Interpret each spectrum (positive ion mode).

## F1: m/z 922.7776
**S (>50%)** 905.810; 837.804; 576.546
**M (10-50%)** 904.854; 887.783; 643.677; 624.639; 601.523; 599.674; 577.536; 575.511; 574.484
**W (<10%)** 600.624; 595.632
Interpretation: Best ion formula, uncertain: C59H104NO6+. RT = 67.7 min

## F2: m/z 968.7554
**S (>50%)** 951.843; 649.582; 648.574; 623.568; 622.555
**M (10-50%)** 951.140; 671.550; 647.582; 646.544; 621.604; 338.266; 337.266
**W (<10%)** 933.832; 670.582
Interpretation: Best ion formula, uncertain: C63H100NO6+. What was isolated is the M+2 isotope of that ion. RT = 66.6 min

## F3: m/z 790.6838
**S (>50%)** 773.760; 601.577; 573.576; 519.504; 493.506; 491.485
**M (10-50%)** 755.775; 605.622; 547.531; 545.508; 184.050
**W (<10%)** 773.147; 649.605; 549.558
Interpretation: Ion formula C49H92NO6+; adduct and structure open. This scan alone may not settle the call. RT = 66.6 min

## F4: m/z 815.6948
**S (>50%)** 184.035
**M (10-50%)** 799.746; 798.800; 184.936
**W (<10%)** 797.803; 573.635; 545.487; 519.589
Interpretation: Best ion formula, uncertain: C47H96N2O6P+. RT = 66.8 min

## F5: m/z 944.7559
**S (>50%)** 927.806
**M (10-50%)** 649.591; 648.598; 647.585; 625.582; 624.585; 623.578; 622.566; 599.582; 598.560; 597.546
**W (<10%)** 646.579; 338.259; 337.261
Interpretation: Best ion formula, uncertain: C61H100NO6+. What was isolated is the M+2 isotope of that ion. RT = 67.0 min

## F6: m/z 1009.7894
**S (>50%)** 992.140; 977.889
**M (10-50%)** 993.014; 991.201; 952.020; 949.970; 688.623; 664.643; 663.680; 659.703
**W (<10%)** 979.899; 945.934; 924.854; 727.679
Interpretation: Best ion formula, uncertain: C65H105N2O6+. This ion alone may not settle the call. Much of the strong signal is not assigned to this ion. RT = 67.9 min

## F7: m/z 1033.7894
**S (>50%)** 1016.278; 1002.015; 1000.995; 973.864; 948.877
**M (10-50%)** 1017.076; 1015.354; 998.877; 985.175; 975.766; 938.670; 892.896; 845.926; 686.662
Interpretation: Best ion formula, uncertain: C67H105N2O6+. This ion alone may not settle the call. RT = 67.2 min

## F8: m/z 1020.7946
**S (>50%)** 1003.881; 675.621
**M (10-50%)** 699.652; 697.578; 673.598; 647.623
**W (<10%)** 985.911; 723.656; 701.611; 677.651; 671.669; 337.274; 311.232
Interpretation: Best ion formula, uncertain: C67H106NO6+. RT = 67.8 min

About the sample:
Sample origin: Mus musculus
Acquired on: LTQ Orbitrap Velos Pro
Preparation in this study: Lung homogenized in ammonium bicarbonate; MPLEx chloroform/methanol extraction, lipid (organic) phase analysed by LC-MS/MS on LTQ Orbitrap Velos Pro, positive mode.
Material: lung
Time: 7 days
Method: lipidomics LC-MS/MS positive mode, LTQ Orbitrap Velos Pro
Title: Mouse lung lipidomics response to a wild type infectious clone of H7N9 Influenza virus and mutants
Tags: omics, lipidomics, H7N9
MassIVE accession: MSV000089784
